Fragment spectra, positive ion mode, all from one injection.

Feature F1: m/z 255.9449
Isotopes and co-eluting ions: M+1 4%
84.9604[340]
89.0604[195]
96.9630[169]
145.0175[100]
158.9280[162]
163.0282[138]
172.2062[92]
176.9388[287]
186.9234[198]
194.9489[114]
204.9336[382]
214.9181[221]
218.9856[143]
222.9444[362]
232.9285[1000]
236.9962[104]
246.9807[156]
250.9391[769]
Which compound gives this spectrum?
Reads as inorganic or metal-containing ion. Confidence 0.80. Retention time: 2030 s. CE 27.5.

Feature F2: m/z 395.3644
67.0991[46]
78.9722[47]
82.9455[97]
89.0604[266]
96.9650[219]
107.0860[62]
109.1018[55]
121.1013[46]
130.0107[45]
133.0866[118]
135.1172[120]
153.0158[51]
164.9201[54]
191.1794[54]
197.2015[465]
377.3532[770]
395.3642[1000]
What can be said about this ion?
Best ion formula, uncertain: C24H47N2O2+. Confidence 0.72. The spectrum may be mixed. Retention time: 2030 s. CE 27.5.
Peak formulas, by exact mass: 107.0860 C8H11+ | 109.1018 C8H13+ | 121.1013 C9H13+ | 135.1172 C10H15+ | 191.1794 C14H23+ | 197.2015 C12H25N2+ | 377.3532 C24H45N2O+ | 395.3642 C24H47N2O2+ (precursor)

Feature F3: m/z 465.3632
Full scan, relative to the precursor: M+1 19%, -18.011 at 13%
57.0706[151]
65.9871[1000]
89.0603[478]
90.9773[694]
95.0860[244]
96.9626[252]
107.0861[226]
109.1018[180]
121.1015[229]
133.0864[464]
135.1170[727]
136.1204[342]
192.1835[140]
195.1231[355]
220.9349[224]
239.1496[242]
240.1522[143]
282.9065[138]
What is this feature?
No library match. No confident formula. Small ions: 135.1170 C10H15+, 133.0864 C6H13O3+, 121.1015 C9H13+, 109.1018 C8H13+, 107.0861 C8H11+, 95.0860 C7H11+, 89.0603 C4H9O2+. Retention time: 2030 s. CE 27.5.

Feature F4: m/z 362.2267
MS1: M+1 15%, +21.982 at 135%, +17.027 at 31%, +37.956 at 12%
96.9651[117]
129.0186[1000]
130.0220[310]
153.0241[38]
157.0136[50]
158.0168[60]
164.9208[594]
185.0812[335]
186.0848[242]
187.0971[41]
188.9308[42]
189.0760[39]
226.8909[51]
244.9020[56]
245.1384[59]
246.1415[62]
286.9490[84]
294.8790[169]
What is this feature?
Composition C18H33O7+; not identified further. The selected precursor is its M+1 isotope peak. Retention time: 2030 s. CE 27.5.

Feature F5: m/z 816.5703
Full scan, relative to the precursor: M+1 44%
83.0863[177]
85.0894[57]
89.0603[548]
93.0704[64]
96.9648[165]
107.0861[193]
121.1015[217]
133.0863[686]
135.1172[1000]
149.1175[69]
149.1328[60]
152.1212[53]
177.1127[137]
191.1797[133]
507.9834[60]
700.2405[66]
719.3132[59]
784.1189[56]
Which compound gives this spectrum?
Best ion formula, uncertain: C40H82NO15+. This spectrum alone may not be enough to confirm it. Confidence 0.83. Retention time: 2031 s. CE 27.5.
Ranked candidates for C40H78O15 [M+NH4]+: CCCCCCCC(=O)OCCOCCOCCOCCOCCOCCOCCOCCOCCOCCOCCOCCOC(=O)CCCCCCC: 31% | CCCCCCCCCC(=O)OCCOCCOCCOCCOCCOCCOCCOCCOCCOCCOCCOCCOC(=O)CCCCC: 8% | CCCCC(CC)C(=O)OCCOCCOCCOCCOCCOCCOCCOCCOCCOCCOCCOCCOC(=O)C(CC)CCCC: 8% | CCCCCCCC(=O)OCCOCCOCCOCCOCCOCCOCCOCCOCCOCCOCCOCCOC(=O)C(CC)CCCC: 6% | not listed: 47%
Peak formulas, by exact mass: 83.0863 C6H11+ | 89.0603 C4H9O2+ | 93.0704 C7H9+ | 107.0861 C8H11+ | 121.1015 C9H13+ | 133.0863 C6H13O3+ | 135.1172 C10H15+ | 149.1175 C7H17O3+ | 149.1328 C11H17+ | 177.1127 C8H17O4+ | 191.1797 C14H23+

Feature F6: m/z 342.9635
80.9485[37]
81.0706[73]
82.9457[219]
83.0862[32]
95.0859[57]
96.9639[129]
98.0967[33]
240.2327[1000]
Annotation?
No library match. No confident formula. Small ions: 95.0859 C7H11+, 81.0706 C6H9+. The spectrum may be mixed. Retention time: 2031 s. CE 27.5.

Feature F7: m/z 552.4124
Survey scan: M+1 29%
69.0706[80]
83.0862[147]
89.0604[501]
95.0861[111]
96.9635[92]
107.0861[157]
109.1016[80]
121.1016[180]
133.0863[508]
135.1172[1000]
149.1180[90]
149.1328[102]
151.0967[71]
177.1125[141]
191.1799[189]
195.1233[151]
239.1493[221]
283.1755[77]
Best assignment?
Best ion formula, uncertain: C28H58NO9+. Confidence 0.64. Retention time: 2032 s. CE 27.5.
Peak formulas, by exact mass: 69.0706 C5H9+ | 83.0862 C6H11+ | 89.0604 C4H9O2+ | 95.0861 C7H11+ | 107.0861 C8H11+ | 109.1016 C8H13+ | 121.1016 C9H13+ | 133.0863 C6H13O3+ | 135.1172 C10H15+ | 149.1180 C7H17O3+ | 149.1328 C11H17+ | 151.0967 C6H15O4+ | 177.1125 C8H17O4+ | 191.1799 C14H23+ | 195.1233 C8H19O5+ | 239.1493 C10H23O6+ | 283.1755 C12H27O7+

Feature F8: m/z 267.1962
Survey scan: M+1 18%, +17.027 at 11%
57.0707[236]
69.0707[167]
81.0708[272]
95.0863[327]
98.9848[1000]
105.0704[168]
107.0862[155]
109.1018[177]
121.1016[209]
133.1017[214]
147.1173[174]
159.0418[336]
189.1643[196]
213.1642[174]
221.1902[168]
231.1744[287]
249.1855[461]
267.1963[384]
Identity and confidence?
Composition C16H27O3+; not identified further. Confidence 0.96. Retention time: 2033 s. CE 27.5.
Peak formulas, by exact mass: 57.0707 C4H9+ | 69.0707 C5H9+ | 81.0708 C6H9+ | 95.0863 C7H11+ | 105.0704 C8H9+ | 107.0862 C8H11+ | 109.1018 C8H13+ | 121.1016 C9H13+ | 133.1017 C10H13+ | 147.1173 C11H15+ | 189.1643 C14H21+ | 213.1642 C16H21+ | 221.1902 C15H25O+ | 231.1744 C16H23O+ | 249.1855 C16H25O2+ | 267.1963 C16H27O3+ (precursor)

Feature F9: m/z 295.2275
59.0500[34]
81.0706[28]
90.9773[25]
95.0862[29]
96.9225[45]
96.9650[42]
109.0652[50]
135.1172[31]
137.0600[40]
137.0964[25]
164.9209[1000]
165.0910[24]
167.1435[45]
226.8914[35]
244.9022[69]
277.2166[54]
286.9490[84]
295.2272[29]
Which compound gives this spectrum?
Best ion formula, uncertain: C18H31O3+. A better scan would help confirm this. Much of the strong signal is not assigned to this ion. The spectrum may be mixed. Retention time: 2033 s. CE 27.5.

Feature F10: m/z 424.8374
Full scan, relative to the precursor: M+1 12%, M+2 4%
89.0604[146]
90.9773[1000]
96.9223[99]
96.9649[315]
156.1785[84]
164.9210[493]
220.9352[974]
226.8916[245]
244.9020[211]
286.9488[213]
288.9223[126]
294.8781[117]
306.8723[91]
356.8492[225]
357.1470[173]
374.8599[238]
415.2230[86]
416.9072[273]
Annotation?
Reads as inorganic or metal-containing ion. Confidence 0.80. Retention time: 2033 s. CE 27.5.

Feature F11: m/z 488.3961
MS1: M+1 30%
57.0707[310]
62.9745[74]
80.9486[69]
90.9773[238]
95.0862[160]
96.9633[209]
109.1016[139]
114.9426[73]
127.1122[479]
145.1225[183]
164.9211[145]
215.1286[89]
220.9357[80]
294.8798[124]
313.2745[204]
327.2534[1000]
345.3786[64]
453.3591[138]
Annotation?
Best ion formula, uncertain: C27H54NO6+. Retention time: 2033 s. CE 27.5.
Peak formulas, by exact mass: 57.0707 C4H9+ | 95.0862 C7H11+ | 109.1016 C8H13+ | 127.1122 C8H15O+ | 145.1225 C8H17O2+ | 215.1286 C11H19O4+ | 313.2745 C19H37O3+ | 327.2534 C19H35O4+ | 453.3591 C27H49O5+

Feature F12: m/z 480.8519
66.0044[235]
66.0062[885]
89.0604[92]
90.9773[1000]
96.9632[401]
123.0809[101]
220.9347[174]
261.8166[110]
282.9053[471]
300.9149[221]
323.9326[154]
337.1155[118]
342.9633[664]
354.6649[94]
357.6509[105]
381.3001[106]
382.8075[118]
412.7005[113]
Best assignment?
Reads as inorganic or metal-containing ion. Confidence 0.80. Retention time: 2034 s. CE 27.5.

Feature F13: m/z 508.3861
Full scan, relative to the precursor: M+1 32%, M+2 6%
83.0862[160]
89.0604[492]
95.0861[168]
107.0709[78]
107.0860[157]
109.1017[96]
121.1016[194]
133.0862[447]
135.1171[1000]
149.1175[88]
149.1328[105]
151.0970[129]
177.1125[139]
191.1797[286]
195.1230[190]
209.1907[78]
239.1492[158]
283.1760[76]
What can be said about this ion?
Likely formula C26H50O8 ([M+NH4]+, ion C26H54NO8+). Confidence 0.78. Retention time: 2034 s. CE 27.5.
Peak formulas, by exact mass: 83.0862 C6H11+ | 89.0604 C4H9O2+ | 95.0861 C7H11+ | 107.0709 C4H11O3+ | 107.0860 C8H11+ | 109.1017 C8H13+ | 121.1016 C9H13+ | 133.0862 C6H13O3+ | 135.1171 C10H15+ | 149.1175 C7H17O3+ | 149.1328 C11H17+ | 151.0970 C6H15O4+ | 177.1125 C8H17O4+ | 191.1797 C14H23+ | 195.1230 C8H19O5+ | 209.1907 C14H25O+ | 239.1492 C10H23O6+ | 283.1760 C12H27O7+

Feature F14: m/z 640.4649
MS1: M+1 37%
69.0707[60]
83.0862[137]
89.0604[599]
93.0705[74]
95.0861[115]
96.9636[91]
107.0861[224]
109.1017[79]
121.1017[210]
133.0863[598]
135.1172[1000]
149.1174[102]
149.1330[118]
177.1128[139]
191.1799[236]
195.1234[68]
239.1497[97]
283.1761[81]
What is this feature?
Best ion formula, uncertain: C32H66NO11+. This spectrum alone may not be enough to confirm it. Confidence 0.79. Retention time: 2035 s. CE 27.5.
Peak formulas, by exact mass: 69.0707 C5H9+ | 83.0862 C6H11+ | 89.0604 C4H9O2+ | 93.0705 C7H9+ | 95.0861 C7H11+ | 107.0861 C8H11+ | 109.1017 C8H13+ | 121.1017 C9H13+ | 133.0863 C6H13O3+ | 135.1172 C10H15+ | 149.1174 C7H17O3+ | 149.1330 C11H17+ | 177.1128 C8H17O4+ | 191.1799 C14H23+ | 195.1234 C8H19O5+ | 239.1497 C10H23O6+ | 283.1761 C12H27O7+

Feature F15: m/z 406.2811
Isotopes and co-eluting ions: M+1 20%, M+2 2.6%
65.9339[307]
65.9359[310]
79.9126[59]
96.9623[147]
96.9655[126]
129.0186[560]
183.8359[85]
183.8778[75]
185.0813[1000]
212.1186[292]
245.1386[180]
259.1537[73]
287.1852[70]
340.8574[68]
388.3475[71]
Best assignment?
Likely formula C20H36O7 ([M+NH4]+, ion C20H40NO7+). A better scan would help confirm this. Confidence 0.89. Retention time: 2035 s. CE 27.5.
Ranked candidates for C20H36O7 [M+NH4]+: CCCCCCOC(=O)C(O)(CC(=O)OCCCC)CC(=O)OCCCC: 16% | CCCCCCOC(=O)CC(O)(CC(=O)OCCCC)C(=O)OCCCC (in silico): 9% | not listed: 75%
Peak formulas, by exact mass: 129.0186 C5H5O4+ | 185.0813 C9H13O4+ | 245.1386 C12H21O5+

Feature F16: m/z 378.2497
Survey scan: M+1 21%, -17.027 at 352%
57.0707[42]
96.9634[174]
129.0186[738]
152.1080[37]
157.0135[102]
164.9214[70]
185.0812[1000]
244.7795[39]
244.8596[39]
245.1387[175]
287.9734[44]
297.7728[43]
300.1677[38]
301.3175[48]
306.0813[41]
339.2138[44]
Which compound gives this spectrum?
[M+NH4]+ of C18H32O7, probably Tributyl citrate, CCCCOC(=O)CC(O)(CC(=O)OCCCC)C(=O)OCCCC. Confidence 0.72. Retention time: 2035 s. CE 27.5.
Ranked candidates for C18H32O7 [M+NH4]+: Tributyl citrate, CCCCOC(=O)CC(O)(CC(=O)OCCCC)C(=O)OCCCC: 72% | tris(2-methylpropyl) 2-hydroxypropane-1,2,3-tricarboxylate, CC(C)COC(=O)CC(O)(CC(=O)OCC(C)C)C(=O)OCC(C)C: 5% | dibutyl 2-(1-butylperoxyethenyl)-2-hydroxybutanedioate, C=C(OOCCCC)C(O)(CC(=O)OCCCC)C(=O)OCCCC: 3% | not listed: 20%
Peak formulas, by exact mass: 57.0707 C4H9+ | 129.0186 C5H5O4+ | 157.0135 C6H5O5+ | 185.0812 C9H13O4+ | 245.1387 C12H21O5+

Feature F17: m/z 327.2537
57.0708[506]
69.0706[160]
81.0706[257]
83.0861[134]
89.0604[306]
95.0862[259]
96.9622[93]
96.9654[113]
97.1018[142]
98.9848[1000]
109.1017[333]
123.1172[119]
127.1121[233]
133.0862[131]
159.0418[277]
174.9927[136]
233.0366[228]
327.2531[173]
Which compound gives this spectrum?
Best ion formula, uncertain: C19H35O4+. Possibly formed in the source. Confidence 0.80. The spectrum may be mixed. Retention time: 2035 s. CE 27.5.
Peak formulas, by exact mass: 57.0708 C4H9+ | 69.0706 C5H9+ | 81.0706 C6H9+ | 83.0861 C6H11+ | 95.0862 C7H11+ | 97.1018 C7H13+ | 109.1017 C8H13+ | 123.1172 C9H15+ | 127.1121 C8H15O+ | 327.2531 C19H35O4+ (precursor)

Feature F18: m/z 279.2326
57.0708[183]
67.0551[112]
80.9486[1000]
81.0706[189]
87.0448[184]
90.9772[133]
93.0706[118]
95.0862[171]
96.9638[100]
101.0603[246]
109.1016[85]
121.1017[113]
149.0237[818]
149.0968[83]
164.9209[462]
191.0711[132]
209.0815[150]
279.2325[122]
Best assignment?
Composition C18H31O2+; not identified further. A better scan would help confirm this. Much of the strong signal is not assigned to this ion. The spectrum may be mixed. Retention time: 2035 s. CE 27.5.

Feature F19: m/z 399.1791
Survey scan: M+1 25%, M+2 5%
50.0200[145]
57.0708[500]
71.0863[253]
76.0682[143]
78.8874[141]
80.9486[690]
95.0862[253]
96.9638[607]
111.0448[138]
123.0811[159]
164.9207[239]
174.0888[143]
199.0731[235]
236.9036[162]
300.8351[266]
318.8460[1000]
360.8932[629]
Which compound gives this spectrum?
Composition C18H32KO7+; not identified further. Another ion of the same compound would help confirm this. Much of the strong signal is not assigned to this ion. Retention time: 2036 s. CE 27.5.

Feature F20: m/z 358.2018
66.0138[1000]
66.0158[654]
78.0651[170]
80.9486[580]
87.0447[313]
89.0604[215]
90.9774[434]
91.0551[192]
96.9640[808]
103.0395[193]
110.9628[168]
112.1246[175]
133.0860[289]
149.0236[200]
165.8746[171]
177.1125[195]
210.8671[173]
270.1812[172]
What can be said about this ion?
Best ion formula, uncertain: C21H28NO4+. A better scan would help confirm this. Much of the strong signal is not assigned to this ion. The spectrum may be mixed. Retention time: 2036 s. CE 27.5.

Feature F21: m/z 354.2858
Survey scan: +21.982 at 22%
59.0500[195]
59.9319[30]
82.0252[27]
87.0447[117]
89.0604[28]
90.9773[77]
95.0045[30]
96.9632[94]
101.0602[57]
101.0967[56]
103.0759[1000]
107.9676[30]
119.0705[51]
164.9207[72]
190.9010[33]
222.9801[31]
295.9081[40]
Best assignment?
Likely formula C17H36O6 ([M+NH4]+, ion C17H40NO6+). A better scan would help confirm this. Confidence 0.88. Retention time: 2036 s. CE 27.5.
Ranked candidates for C17H36O6 [M+NH4]+: CCCCOCCOCCOCOCCOCCOCCCC: 38% | not listed: 62%
Peak formulas, by exact mass: 59.0500 C3H7O+ | 87.0447 C4H7O2+ | 101.0602 C5H9O2+ | 101.0967 C6H13O+ | 103.0759 C5H11O2+ | 119.0705 C5H11O3+

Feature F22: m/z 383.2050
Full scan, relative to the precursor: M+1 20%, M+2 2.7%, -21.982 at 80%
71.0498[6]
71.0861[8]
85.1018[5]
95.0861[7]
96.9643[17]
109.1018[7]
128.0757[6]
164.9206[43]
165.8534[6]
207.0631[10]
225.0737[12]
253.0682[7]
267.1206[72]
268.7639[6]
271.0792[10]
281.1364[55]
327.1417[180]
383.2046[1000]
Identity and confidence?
[M+Na]+ of C18H32O7, probably Tributyl citrate, CCCCOC(=O)CC(O)(CC(=O)OCCCC)C(=O)OCCCC. Confidence 0.87. Retention time: 2037 s. CE 27.5.
Ranked candidates for C18H32O7 [M+Na]+: Tributyl citrate, CCCCOC(=O)CC(O)(CC(=O)OCCCC)C(=O)OCCCC: 87% | tris(2-methylpropyl) 2-hydroxypropane-1,2,3-tricarboxylate, CC(C)COC(=O)CC(O)(CC(=O)OCC(C)C)C(=O)OCC(C)C: 6% | not listed: 7%
Peak formulas, by exact mass: 71.0861 C5H11+ | 207.0631 C9H12NaO4+ | 225.0737 C9H14NaO5+ | 267.1206 C12H20NaO5+ | 271.0792 C10H16NaO7+ | 281.1364 C13H22NaO5+ | 327.1417 C14H24NaO7+ | 383.2046 C18H32NaO7+ (precursor)

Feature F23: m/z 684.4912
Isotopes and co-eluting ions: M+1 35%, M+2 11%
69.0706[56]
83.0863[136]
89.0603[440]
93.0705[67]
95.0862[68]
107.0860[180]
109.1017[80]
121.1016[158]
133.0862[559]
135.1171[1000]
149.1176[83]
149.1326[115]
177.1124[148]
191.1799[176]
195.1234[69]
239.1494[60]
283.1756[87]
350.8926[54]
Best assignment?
Best ion formula, uncertain: C34H70NO12+. Confidence 0.70. Retention time: 2038 s. CE 27.5.
Ranked candidates for C34H66O12 [M+NH4]+: CC(C)CC(C)(C#CC(C)(CC(C)C)OCCOCCOCCOCCOCCO)OCCOCCOCCOCCOCCO: 21% | not listed: 79%
Peak formulas, by exact mass: 69.0706 C5H9+ | 83.0863 C6H11+ | 89.0603 C4H9O2+ | 93.0705 C7H9+ | 95.0862 C7H11+ | 107.0860 C8H11+ | 109.1017 C8H13+ | 121.1016 C9H13+ | 133.0862 C6H13O3+ | 135.1171 C10H15+ | 149.1176 C7H17O3+ | 149.1326 C11H17+ | 177.1124 C8H17O4+ | 191.1799 C14H23+ | 195.1234 C8H19O5+ | 239.1494 C10H23O6+ | 283.1756 C12H27O7+

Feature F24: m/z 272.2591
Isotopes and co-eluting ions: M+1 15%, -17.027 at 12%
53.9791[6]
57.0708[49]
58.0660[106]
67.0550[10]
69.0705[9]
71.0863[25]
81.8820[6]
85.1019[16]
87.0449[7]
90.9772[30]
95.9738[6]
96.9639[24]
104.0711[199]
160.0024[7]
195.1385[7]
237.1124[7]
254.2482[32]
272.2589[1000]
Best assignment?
Likely 2-(Dodecyldimethylammonio)acetate, CCCCCCCCCCCC[N+](C)(C)CC(=O)[O-] or a close isomer (C16H33NO2, [M+H]+). Confidence 0.71. Retention time: 2038 s. CE 27.5.
Ranked candidates for C16H33NO2 [M+H]+: 2-(Dodecyldimethylammonio)acetate, CCCCCCCCCCCC[N+](C)(C)CC(=O)[O-]: 71% | not listed: 29%
Peak formulas, by exact mass: 57.0708 C4H9+ | 58.0660 C3H8N+ | 67.0550 C5H7+ | 69.0705 C5H9+ | 71.0863 C5H11+ | 85.1019 C6H13+ | 104.0711 C4H10NO2+ | 254.2482 C16H32NO+ | 272.2589 C16H34NO2+ (precursor)

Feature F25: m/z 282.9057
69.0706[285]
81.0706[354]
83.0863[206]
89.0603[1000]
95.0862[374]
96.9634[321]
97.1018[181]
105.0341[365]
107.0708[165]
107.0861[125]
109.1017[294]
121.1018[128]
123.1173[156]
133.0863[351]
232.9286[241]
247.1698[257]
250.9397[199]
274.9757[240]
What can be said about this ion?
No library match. No confident formula. Small ions: 81.0706 C6H9+. The spectrum may be mixed. Retention time: 2038 s. CE 27.5.

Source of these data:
Source: Homo sapiens
Acquired on: Thermo Q Exactive Orbitrap
Sample metadata: extract: acetonitrile phase (polar lipids); clinical group: healthy; material: adipose tissue; chromatography: Reversed phase; Thermo Accucore C18 (150 x 2.1mm,2.6um); sample source: Abdominal WAT; extraction phase: ACN
Title: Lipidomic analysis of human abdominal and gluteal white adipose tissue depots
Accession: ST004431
